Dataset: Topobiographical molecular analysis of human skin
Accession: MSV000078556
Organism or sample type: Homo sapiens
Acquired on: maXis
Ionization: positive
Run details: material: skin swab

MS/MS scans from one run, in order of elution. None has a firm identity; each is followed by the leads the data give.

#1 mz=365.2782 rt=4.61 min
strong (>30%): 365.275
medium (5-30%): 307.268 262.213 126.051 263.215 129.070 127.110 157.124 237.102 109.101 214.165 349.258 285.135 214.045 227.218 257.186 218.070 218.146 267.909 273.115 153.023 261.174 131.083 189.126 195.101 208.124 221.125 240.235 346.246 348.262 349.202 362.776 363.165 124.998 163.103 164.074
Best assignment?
Main product ions: 307.268 C17H36N2NaO+, 189.126 C13H17O+, 129.070 C10H9+, 127.110 C8H15O+, 126.051 C4H9NNaO2+, 109.101 C8H13+. [M+Na]+ of C19H38N2O3; a weak lead is Lauramidopropyl betaine, CCCCCCCCCCCC(=O)NCCC[N+](C)(C)CC(=O)[O-] or something close to it.

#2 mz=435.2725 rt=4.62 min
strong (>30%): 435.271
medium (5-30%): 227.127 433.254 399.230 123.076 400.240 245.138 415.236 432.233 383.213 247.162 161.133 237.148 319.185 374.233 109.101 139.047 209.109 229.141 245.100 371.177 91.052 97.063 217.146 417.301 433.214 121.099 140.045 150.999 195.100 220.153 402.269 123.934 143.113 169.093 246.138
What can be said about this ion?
Tentative composition C23H40NaO6+. This ion alone may not settle the call.

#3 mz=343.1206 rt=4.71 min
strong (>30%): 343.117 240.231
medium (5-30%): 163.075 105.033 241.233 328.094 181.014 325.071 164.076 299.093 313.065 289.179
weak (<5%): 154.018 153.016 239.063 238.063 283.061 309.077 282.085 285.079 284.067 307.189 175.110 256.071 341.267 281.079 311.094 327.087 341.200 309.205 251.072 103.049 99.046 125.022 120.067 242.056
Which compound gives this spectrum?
Likely metal adduct ion. Confidence 0.53.

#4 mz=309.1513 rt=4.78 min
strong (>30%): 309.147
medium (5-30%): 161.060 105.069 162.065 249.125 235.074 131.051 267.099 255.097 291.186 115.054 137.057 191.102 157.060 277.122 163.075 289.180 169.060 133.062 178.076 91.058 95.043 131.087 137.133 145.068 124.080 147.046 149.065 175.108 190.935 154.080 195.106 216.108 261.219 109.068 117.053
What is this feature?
Neutral losses: CH4O to 277.122. Tentative composition C20H21O3+. A better scan would help confirm this.

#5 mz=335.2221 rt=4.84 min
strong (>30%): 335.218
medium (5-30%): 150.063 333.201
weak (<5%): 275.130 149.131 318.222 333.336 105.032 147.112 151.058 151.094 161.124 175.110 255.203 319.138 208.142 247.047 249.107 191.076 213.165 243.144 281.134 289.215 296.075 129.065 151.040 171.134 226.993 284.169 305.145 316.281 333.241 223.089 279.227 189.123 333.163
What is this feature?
Neutral losses: CH2O2 to 289.215. Tentative composition C20H31O4+. A better scan would help confirm this.

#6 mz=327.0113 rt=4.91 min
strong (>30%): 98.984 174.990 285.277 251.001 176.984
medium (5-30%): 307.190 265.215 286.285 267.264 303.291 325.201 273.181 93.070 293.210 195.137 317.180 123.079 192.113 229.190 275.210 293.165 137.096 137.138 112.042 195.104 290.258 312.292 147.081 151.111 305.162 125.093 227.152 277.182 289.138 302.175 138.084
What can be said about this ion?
Assigned ions: 137.096 C9H13O+, 123.079 C8H11O+, 93.070 C7H9+. Tentative composition C9H19Cl3O4P+. Some main peaks are unassigned, so the spectrum may be mixed.

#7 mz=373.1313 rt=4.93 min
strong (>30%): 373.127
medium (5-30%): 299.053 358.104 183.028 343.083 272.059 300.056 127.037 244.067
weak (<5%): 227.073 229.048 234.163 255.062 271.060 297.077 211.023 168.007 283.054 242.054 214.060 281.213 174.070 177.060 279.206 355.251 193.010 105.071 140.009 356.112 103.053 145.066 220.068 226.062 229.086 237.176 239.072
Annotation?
Neutral losses: C6H10O4 to 227.073. Tentative composition C20H21O7+. Confidence 0.87.
Possible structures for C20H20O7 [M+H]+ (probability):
- Tangeritin, COc1ccc(-c2cc(=O)c3c(OC)c(OC)c(OC)c(OC)c3o2)cc1 (10%)
- COc1c(OC)c(O)c2c(=O)c(OC)c(-c3ccc(C)cc3)oc2c1OC (5%)
- 2,5,6,7,8-pentamethoxy-3-phenylchromen-4-one, COc1oc2c(OC)c(OC)c(OC)c(OC)c2c(=O)c1-c1ccccc1 (4%)
- other (81%)

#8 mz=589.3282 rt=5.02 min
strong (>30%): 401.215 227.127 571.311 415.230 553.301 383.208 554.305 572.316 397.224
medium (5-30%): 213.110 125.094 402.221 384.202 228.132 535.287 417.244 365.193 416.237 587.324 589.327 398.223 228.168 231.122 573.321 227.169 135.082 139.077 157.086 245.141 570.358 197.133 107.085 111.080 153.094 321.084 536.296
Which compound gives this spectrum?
Neutral losses: H2O to 571.311, 2 H2O to 553.301. Tentative composition C29H49O12+.

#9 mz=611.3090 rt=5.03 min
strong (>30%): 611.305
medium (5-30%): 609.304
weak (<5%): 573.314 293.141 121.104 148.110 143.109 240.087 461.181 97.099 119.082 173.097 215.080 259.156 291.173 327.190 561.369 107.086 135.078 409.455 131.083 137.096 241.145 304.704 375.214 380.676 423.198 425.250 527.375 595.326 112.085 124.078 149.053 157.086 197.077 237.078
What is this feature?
The ion is C29H48NaO12+. This ion alone may not settle the call.

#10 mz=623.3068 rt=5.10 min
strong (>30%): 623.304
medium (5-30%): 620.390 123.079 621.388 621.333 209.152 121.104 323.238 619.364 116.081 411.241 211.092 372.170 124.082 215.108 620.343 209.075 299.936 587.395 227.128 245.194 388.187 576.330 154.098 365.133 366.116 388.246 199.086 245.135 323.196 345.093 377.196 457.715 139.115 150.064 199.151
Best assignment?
Tentative composition C30H48NaO12+. This ion alone may not settle the call.

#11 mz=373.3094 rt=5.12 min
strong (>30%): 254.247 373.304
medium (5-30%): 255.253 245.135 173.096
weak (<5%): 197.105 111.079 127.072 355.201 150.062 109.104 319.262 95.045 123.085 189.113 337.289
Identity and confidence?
Assigned ions: 254.247 C16H32NO+, 173.096 C12H13O+. [M+H]+ of C20H40N2O4; a weak lead is CCCCCCCCCCCCCC(=O)NCCN(CCO)CC(=O)O or something close to it. Likely class: Carboxylic acids and derivatives. Confidence 0.65.
Possible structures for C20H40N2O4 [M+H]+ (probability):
- CCCCCCCCCCCCCC(=O)NCCN(CCO)CC(=O)O (65%)
- other (35%)

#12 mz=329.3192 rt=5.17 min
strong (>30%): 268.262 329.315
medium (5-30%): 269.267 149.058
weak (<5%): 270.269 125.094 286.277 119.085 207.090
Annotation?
[M+H]+ of C19H40N2O2; a weak lead is N,N-dimethyl-3-(tetradecanoylamino)propan-1-amine oxide, CCCCCCCCCCCCCC(=O)NCCC[N+](C)(C)[O-] or something close to it. Confidence 0.62.
Possible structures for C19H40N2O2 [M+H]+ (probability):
- N,N-dimethyl-3-(tetradecanoylamino)propan-1-amine oxide, CCCCCCCCCCCCCC(=O)NCCC[N+](C)(C)[O-] (62%)
- other (38%)

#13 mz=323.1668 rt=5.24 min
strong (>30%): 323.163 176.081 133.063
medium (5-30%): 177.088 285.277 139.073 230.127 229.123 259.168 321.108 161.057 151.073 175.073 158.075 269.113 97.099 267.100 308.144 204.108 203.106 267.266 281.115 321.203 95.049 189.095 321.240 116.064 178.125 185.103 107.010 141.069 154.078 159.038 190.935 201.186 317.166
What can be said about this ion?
Tentative composition C21H23O3+. A better scan would help confirm this. Confidence 0.78.

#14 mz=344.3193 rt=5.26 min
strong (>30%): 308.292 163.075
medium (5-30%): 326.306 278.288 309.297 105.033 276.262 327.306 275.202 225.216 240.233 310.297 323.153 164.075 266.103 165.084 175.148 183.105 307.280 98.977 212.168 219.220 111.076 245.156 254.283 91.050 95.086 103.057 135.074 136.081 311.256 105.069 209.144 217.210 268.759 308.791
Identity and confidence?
Neutral losses: H2O to 326.306. Tentative composition C20H42NO3+. Confidence 0.87.

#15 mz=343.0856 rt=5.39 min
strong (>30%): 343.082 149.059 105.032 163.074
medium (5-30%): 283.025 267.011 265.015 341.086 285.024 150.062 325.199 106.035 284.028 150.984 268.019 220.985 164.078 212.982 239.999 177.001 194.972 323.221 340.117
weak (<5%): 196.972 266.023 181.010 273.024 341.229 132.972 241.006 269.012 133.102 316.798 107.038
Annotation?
Reads as calcium adduct ion (CaC14H23O5S+). Confidence 0.53.

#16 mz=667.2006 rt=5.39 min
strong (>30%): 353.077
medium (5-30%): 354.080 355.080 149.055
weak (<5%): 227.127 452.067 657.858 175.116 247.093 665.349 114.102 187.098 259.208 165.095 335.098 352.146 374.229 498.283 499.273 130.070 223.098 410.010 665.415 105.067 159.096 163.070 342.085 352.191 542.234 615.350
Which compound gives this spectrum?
Tentative composition C32H36NaO14+. A better scan would help confirm this. Confidence 0.75.
